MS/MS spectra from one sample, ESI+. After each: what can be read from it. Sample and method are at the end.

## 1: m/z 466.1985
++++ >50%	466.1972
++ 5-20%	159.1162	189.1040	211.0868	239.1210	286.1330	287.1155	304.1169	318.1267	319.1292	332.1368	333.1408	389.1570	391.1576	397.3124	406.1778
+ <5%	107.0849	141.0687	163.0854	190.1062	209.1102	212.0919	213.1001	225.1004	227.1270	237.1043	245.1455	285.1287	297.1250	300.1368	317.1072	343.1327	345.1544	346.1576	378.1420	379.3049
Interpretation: Tentative composition C25H28N3O6+. (p = 0.78). Retention 205 s.
Assigned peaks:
466.1972 C25H28N3O6+ precursor
406.1778 C23H24N3O4+
389.1570 C19H23N3O6+•
346.1576 C23H22O3+•
343.1327 C23H19O3+
333.1408 C24H17N2+
332.1368 C17H20N2O5+•
319.1292 C16H19N2O5+
318.1267 C24H16N+
317.1072 C23H13N2+
300.1368 C18H20O4+•
297.1250 C17H17N2O3+
287.1155 C16H17NO4+•
286.1330 C19H16N3+
285.1287 C21H17O+
227.1270 C10H17N3O3+•
225.1004 C11H15NO4+•
213.1001 C10H15NO4+•
212.0919 C10H14NO4+
211.0868 C13H11N2O+
159.1162 C12H15+
107.0849 C8H11+
Chance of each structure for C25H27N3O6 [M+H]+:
Uroerythrin, C=CC1=C(C)C(=O)N=C1C=c1[nH]c(=Cc2[nH]c(O)c(C)c2CCC(=O)O)c(CCC(=O)O)c1C: 32%
C=CC1=C(C)C(C=c2[nH]c(=Cc3[nH]c(O)c(C)c3CCC(=O)O)c(CCC(=O)O)c2C)=NC1=O: 8%
C=CC1=C(C)C(=Cc2[nH]c(C=C3NC(=O)C(C)=C3CCC(=O)O)c(CCC(=O)O)c2C)NC1=O: 8%
C=CC1=C(C)C(=O)NC1=Cc1[nH]c(C=C2NC(=O)C(C)=C2CCC(=O)O)c(CCC(=O)O)c1C: 7%
something else: 45%

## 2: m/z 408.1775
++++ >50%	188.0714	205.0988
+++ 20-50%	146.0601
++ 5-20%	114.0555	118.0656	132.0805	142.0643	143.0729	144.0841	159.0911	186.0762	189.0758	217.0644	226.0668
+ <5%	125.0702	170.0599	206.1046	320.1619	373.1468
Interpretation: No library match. No formula scored well. Precursor loses C8H13NO5 to 205.0988. Low-mass fragments fit 132.0805 C9H10N+, 118.0656 C8H8N+, 114.0555 C5H8NO2+. Retention 152 s.

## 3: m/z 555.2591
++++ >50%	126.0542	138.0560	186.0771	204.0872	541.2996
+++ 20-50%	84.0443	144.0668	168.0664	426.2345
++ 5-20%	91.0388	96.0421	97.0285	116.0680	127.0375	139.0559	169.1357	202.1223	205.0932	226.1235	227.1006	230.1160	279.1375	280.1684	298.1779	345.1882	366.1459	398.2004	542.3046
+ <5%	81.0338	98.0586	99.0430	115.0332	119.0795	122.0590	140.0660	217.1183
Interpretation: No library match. No formula scored well. Low-mass fragments fit 168.0664 C8H10NO3+, 97.0285 C5H5O2+, 91.0388 C3H7O3+, 84.0443 C4H6NO+. Commonly read as 84.0443 (glutamate or glutamine fragment), though other structures fit. Retention 152 s.

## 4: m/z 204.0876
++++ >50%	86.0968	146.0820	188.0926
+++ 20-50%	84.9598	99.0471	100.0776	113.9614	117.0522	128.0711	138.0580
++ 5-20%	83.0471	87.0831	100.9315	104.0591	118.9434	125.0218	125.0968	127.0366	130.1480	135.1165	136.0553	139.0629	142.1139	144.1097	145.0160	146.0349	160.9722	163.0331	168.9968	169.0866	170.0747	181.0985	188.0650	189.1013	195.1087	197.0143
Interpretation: Tentative composition C8H14NO5+. Much of the strong signal is not assigned to this ion. Retention 45 s.

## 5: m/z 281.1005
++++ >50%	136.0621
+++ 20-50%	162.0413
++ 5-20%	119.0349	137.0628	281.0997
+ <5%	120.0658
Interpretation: [M+H]+ of C10H12N6O4; best candidate, uncertain: 3-hydroxy-2-(7H-purin-6-ylcarbamoylamino)butanoic acid, CC(O)C(NC(=O)Nc1ncnc2nc[nH]c12)C(=O)O. (p = 0.65). Retention 155 s.
Assigned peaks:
281.0997 C10H13N6O4+ precursor
162.0413 C6H4N5O+
136.0621 C5H6N5+
120.0658 C4H10NO3+
Chance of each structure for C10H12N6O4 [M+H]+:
3-hydroxy-2-(7H-purin-6-ylcarbamoylamino)butanoic acid, CC(O)C(NC(=O)Nc1ncnc2nc[nH]c12)C(=O)O: 65%
something else: 35%

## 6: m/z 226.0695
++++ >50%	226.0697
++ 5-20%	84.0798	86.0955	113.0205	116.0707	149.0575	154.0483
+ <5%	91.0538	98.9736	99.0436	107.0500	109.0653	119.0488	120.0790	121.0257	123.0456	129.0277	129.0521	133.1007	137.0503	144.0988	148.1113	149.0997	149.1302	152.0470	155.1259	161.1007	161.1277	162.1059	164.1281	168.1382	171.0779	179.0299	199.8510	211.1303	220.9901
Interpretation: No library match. No formula scored well. Low-mass fragments fit 116.0707 C5H10NO2+, 109.0653 C7H9O+, 91.0538 C7H7+. Commonly read as 91.0538 (benzyl or tropylium), though other structures fit. Retention 153 s.

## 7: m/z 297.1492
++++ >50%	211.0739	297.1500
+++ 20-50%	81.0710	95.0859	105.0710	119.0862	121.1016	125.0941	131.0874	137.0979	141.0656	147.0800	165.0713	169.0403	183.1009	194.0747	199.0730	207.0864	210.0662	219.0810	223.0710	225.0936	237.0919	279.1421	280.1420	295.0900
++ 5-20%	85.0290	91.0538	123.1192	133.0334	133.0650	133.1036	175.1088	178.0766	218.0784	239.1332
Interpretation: Tentative composition C19H21O3+. Retention 180 s.

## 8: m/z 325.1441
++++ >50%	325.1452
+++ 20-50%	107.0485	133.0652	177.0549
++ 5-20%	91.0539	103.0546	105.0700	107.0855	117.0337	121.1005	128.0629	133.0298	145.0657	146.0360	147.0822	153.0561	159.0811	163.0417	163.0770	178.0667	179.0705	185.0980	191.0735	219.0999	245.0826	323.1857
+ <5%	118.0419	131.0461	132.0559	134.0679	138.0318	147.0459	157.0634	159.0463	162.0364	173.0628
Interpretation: Ion C20H21O4+, likely [M+H]+ of C20H20O4; structure open. This scan alone may not settle the call. (p = 0.72). Retention 225 s.
Assigned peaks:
325.1452 C20H21O4+ precursor
179.0705 C10H11O3+
177.0549 C10H9O3+
159.0811 C11H11O+
146.0360 C9H6O2+•
145.0657 C10H9O+
133.0652 C9H9O+
128.0629 C10H8+•
121.1005 C9H13+
118.0419 C8H6O+•
117.0337 C8H5O+
107.0855 C8H11+
107.0485 C7H7O+
105.0700 C8H9+
103.0546 C8H7+
91.0539 C7H7+

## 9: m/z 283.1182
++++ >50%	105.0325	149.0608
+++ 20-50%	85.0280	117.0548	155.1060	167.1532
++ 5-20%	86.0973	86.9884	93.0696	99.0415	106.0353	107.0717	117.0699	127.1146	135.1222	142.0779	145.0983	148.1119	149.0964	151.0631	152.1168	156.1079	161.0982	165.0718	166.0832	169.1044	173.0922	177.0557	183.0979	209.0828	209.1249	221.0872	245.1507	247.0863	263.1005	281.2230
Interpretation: Tentative composition C14H19O6+. Retention 199 s.

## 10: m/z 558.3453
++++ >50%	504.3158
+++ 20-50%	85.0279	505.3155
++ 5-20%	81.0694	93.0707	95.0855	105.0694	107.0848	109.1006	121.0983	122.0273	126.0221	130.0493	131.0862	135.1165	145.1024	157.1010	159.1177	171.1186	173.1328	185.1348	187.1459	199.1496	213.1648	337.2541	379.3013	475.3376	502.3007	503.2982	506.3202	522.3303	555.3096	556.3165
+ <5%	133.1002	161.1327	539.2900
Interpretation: Ion C29H52NO7S+, likely [M+H]+ of C29H51NO7S; structure open. (p = 0.80). Retention 225 s.
Assigned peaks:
504.3158 C29H46NO4S+
379.3013 C27H39O+
213.1648 C16H21+
173.1328 C13H17+
161.1327 C12H17+
159.1177 C12H15+
157.1010 C12H13+
145.1024 C11H13+
135.1165 C10H15+
131.0862 C10H11+
130.0493 C5H8NO3+
126.0221 C2H8NO3S+
122.0273 C3H8NO2S+
109.1006 C8H13+
107.0848 C8H11+
105.0694 C8H9+
95.0855 C7H11+
93.0707 C7H9+
85.0279 C4H5O2+
81.0694 C6H9+
Chance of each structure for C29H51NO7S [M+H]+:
CC(CCCC(C)C1CCC2C3C(O)CC4CC(O)CCC4(C)C3CC(O)C12C)C(=O)NCCS(=O)(=O)O: 40%
CC(CCCC(C)C1CCC2C3C(O)CC4CC(O)CC(O)C4(C)C3CCC12C)C(=O)NCCS(=O)(=O)O: 6%
something else: 54%

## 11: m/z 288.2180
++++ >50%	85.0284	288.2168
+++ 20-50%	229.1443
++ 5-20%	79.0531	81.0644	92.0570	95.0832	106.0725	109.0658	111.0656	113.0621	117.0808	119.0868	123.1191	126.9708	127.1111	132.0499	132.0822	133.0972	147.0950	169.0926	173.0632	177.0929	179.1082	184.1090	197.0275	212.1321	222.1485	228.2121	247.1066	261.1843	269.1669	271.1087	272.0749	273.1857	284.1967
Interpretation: The ion is C15H30NO4+. Retention 191 s.

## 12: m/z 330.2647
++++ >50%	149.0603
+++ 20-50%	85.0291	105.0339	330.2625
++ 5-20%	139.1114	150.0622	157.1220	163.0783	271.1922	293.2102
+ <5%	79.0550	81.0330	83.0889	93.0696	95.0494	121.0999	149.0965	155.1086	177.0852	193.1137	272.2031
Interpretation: Tentative composition C18H36NO4+. Class: Fatty Acyls. (p = 0.84). Retention 225 s.
Assigned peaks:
330.2625 C18H36NO4+ precursor
271.1922 C15H27O4+
157.1220 C9H17O2+
149.0965 C10H13O+
149.0603 C9H9O2+
139.1114 C9H15O+
105.0339 C7H5O+
85.0291 C4H5O2+

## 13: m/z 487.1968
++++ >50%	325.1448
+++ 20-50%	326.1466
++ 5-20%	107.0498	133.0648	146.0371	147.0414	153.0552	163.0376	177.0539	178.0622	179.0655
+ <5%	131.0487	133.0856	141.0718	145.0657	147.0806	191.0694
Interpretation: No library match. No formula scored well. Precursor loses C6H10O5 to 325.1448. Low-mass fragments fit 153.0552 C8H9O3+, 107.0498 C7H7O+. Retention 202 s.

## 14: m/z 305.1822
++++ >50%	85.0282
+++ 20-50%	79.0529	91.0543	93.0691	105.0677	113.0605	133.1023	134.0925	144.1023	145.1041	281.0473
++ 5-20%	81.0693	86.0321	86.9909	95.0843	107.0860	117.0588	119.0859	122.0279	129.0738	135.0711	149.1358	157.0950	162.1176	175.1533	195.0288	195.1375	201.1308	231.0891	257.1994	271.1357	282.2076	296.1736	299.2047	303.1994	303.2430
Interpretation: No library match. No formula scored well. Low-mass fragments fit 144.1023 C7H14NO2+, 119.0859 C9H11+, 107.0860 C8H11+, 91.0543 C7H7+, 85.0282 C4H5O2+, 81.0693 C6H9+. Commonly read as 91.0543 (benzyl or tropylium), though other structures fit. Retention 196 s.

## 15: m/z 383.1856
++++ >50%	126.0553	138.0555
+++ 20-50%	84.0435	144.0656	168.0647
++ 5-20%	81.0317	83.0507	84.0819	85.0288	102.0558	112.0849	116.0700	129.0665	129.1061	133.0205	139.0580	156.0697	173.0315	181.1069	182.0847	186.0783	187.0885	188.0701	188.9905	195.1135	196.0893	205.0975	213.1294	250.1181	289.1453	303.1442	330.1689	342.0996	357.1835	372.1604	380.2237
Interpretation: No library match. No formula scored well. Low-mass fragments fit 144.0656 C6H10NO3+, 138.0555 C7H8NO2+, 129.0665 C5H9N2O2+, 126.0553 C6H8NO2+, 116.0700 C5H10NO2+, 102.0558 C4H8NO2+, 85.0288 C4H5O2+. Retention 149 s.

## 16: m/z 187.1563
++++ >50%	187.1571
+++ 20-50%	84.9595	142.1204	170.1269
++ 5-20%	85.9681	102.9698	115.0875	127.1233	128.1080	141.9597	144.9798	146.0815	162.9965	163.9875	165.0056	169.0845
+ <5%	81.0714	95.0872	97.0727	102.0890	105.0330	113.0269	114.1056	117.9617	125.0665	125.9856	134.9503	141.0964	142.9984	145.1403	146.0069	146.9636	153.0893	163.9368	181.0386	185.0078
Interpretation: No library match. No formula scored well. Low-mass fragments fit 128.1080 C7H14NO+, 127.1233 C7H15N2+, 115.0875 C5H11N2O+. Retention 61 s.

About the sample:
Species: Homo sapiens
Instrument: maXis
Recent antibiotic use: <6 months
Clinical group: rotavirus vaccine non-responder
Material: stool
Extract: ethanol extraction
Study: CMI - UVA Fecal Metabolomics 10.11.2018
Tags: CMI, GNPS, Fecal, Metabolomics
MassIVE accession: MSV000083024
